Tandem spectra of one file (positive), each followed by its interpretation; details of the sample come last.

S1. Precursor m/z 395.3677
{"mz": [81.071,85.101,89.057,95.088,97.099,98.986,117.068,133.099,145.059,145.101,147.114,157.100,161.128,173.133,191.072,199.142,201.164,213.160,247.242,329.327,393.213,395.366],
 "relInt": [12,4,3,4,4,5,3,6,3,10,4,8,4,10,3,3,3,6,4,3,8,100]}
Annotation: Composition C29H47+; not identified further. This scan alone may not settle the call. Retention 8.9 min.

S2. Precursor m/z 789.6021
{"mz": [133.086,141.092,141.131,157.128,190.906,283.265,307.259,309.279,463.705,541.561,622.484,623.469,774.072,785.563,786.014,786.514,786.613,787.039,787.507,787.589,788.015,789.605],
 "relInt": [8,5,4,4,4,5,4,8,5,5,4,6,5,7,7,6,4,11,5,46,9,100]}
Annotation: By mass alone: 133.086 C6H13O3+. Often a marker: 133.086 (polyethylene glycol unit); isomers are possible. No confident formula. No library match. Retention 9.0 min.

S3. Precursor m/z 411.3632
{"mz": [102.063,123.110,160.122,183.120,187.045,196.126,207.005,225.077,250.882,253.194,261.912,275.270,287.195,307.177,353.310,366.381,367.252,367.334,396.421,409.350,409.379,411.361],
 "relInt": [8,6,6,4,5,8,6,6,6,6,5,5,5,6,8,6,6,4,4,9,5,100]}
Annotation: Tentative composition C29H47O+. This scan alone may not settle the call. Retention 9.0 min.

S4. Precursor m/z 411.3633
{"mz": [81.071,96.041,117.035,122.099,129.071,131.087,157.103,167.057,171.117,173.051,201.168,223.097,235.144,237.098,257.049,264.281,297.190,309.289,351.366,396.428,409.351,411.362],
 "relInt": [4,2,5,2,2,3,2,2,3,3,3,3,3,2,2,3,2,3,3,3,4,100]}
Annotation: Tentative composition C29H47O+. This scan alone may not settle the call. Retention 9.0 min.

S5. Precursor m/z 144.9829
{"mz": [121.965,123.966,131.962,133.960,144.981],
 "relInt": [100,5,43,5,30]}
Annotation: Likely inorganic or metal-containing ion. Retention 9.2 min.

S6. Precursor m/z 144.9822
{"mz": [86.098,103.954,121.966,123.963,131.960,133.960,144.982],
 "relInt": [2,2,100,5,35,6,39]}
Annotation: Likely inorganic or metal-containing ion. Retention 9.3 min.

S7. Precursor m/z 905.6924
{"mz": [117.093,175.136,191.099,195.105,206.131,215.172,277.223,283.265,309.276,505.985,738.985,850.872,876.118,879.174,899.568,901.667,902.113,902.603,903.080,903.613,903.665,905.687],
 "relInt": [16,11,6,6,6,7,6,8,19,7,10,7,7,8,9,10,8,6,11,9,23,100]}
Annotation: No confident formula. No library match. Retention 9.3 min.

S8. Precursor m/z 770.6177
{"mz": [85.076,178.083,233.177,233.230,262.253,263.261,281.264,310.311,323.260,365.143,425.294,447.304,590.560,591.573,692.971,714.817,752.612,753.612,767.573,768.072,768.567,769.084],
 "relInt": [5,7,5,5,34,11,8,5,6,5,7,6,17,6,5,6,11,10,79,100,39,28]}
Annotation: Tentative composition C44H84NO9+. This scan alone may not settle the call. Much of the strong signal is not assigned to this ion. Retention 9.4 min.

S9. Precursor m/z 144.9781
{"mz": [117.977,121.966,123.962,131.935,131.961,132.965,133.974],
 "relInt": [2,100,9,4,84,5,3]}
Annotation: Likely inorganic or metal-containing ion. Retention 9.5 min.

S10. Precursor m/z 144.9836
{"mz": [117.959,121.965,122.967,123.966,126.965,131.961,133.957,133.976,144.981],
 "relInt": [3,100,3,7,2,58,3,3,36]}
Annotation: Likely inorganic or metal-containing ion. Retention 9.6 min.

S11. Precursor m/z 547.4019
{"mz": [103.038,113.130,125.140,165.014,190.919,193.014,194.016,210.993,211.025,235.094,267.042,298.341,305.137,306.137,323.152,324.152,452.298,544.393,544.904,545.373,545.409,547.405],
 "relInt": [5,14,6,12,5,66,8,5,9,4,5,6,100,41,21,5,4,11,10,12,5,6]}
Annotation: Composition C33H55O6+; not identified further. This scan alone may not settle the call. Retention 9.6 min.

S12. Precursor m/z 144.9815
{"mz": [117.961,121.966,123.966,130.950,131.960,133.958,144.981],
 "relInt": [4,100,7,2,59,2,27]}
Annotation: Likely inorganic or metal-containing ion. Retention 9.6 min.

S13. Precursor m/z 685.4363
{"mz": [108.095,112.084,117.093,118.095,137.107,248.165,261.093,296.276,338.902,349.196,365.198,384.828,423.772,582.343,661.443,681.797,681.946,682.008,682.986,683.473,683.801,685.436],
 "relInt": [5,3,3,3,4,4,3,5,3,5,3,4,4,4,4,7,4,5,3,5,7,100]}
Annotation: Composition C42H63NaO4P+; not identified further. Another ion of the same compound would help confirm this. Retention 10.0 min.

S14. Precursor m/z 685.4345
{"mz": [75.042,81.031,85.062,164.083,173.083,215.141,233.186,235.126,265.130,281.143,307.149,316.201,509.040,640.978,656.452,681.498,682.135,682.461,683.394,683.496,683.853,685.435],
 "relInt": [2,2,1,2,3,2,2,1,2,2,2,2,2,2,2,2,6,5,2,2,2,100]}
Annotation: Composition C42H63NaO4P+; not identified further. Another ion of the same compound would help confirm this. Retention 10.0 min.

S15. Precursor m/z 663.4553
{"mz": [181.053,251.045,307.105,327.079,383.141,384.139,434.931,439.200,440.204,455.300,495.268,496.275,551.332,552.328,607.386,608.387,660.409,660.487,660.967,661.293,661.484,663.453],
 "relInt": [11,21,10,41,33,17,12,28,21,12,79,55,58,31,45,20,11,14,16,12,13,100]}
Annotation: Composition C42H64O4P+; not identified further. Retention 10.0 min.

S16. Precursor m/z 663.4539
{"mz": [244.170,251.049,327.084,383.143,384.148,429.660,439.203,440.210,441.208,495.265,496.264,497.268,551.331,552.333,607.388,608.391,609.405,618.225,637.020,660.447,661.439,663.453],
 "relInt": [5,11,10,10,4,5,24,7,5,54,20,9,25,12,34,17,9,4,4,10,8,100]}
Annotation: Tentatively Tris(2,4-di-tert-butylphenyl)phosphate, CC(C)(C)c1ccc(OP(=O)(Oc2ccc(C(C)(C)C)cc2C(C)(C)C)Oc2ccc(C(C)(C)C)cc2C(C)(C)C)c(C(C)(C)C)c1 (C42H63O4P, [M+H]+). Retention 10.0 min.
Ranked candidates for C42H63O4P [M+H]+: Tris(2,4-di-tert-butylphenyl)phosphate, CC(C)(C)c1ccc(OP(=O)(Oc2ccc(C(C)(C)C)cc2C(C)(C)C)Oc2ccc(C(C)(C)C)cc2C(C)(C)C)c(C(C)(C)C)c1 (0.63); CC(C)(C)c1cc(OP(=O)(Oc2ccc(C(C)(C)C)cc2C(C)(C)C)Oc2ccc(C(C)(C)C)cc2C(C)(C)C)cc(C(C)(C)C)c1 (0.10); not listed (0.27)
Peaks: 663.453 C42H64O4P+ precursor; 609.405 C38H58O4P+; 607.388 C38H56O4P+; 495.265 C30H40O4P+; 440.210 C26H33O4P+•; 439.203 C26H32O4P+

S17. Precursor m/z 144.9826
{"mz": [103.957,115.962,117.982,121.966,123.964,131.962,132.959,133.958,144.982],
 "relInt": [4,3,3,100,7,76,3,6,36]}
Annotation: Likely inorganic or metal-containing ion. Retention 10.2 min.

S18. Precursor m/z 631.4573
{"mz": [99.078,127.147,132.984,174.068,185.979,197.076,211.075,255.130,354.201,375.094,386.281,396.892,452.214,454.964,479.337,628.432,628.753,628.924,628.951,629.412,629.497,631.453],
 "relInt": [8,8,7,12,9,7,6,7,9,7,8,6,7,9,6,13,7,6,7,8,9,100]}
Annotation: Tentative composition C38H63O7+. Retention 10.3 min.

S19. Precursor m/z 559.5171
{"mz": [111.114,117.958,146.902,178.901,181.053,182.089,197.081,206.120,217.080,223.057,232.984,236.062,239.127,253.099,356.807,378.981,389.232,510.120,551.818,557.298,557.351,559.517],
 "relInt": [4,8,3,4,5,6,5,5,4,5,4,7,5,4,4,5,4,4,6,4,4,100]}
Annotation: Tentative composition C34H68N2NaO2+. Another ion of the same compound would help confirm this. Retention 10.3 min.

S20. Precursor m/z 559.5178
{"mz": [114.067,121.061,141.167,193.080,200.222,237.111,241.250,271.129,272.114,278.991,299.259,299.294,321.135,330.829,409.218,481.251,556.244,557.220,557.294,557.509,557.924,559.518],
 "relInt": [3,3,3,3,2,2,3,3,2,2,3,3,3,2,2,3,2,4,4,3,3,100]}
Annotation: Tentative composition C34H68N2NaO2+. Another ion of the same compound would help confirm this. Retention 10.3 min.

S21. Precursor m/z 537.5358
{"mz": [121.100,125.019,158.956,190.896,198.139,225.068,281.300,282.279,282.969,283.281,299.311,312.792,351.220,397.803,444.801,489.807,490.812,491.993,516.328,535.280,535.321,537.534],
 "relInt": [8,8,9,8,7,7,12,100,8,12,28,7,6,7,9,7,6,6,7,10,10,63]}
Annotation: Ion C34H69N2O2+, likely [M+H]+ of C34H68N2O2; structure open. Retention 10.3 min.
Ranked candidates for C34H68N2O2 [M+H]+: N-[2-(hexadecanoylamino)ethyl]hexadecanamide, CCCCCCCCCCCCCCCC(=O)NCCNC(=O)CCCCCCCCCCCCCCC (0.39); 2-hexyl-N-[2-(2-hexyldecanoylamino)ethyl]decanamide, CCCCCCCCC(CCCCCC)C(=O)NCCNC(=O)C(CCCCCC)CCCCCCCC (0.04); not listed (0.57)
Peaks: 537.534 C34H69N2O2+ precursor; 282.279 C18H36NO+; 121.100 C9H13+

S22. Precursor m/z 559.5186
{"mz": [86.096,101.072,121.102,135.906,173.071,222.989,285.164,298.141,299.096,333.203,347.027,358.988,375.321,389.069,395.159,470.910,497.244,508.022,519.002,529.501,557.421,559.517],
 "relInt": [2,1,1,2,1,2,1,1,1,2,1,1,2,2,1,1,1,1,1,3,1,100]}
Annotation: Tentative composition C34H68N2NaO2+. Another ion of the same compound would help confirm this. Retention 10.3 min.

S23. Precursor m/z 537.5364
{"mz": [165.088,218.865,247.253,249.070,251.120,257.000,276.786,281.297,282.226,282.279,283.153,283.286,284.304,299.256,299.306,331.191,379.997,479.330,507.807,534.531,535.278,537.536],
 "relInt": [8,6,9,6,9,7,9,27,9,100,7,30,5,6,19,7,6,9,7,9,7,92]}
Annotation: Tentative composition C34H69N2O2+. Retention 10.3 min.
Ranked candidates for C34H68N2O2 [M+H]+: N-[2-(hexadecanoylamino)ethyl]hexadecanamide, CCCCCCCCCCCCCCCC(=O)NCCNC(=O)CCCCCCCCCCCCCCC (0.32); 2-hexyl-N-[2-(2-hexyldecanoylamino)ethyl]decanamide, CCCCCCCCC(CCCCCC)C(=O)NCCNC(=O)C(CCCCCC)CCCCCCCC (0.03); not listed (0.65)
Peaks: 537.536 C34H69N2O2+ precursor; 299.306 C18H39N2O+; 282.279 C18H36NO+

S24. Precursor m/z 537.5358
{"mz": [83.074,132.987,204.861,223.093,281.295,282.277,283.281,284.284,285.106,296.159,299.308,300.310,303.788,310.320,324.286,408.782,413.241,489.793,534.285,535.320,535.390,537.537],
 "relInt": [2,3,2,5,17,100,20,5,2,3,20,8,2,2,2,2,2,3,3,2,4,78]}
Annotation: Tentative composition C34H69N2O2+. This scan alone may not settle the call. Retention 10.4 min.
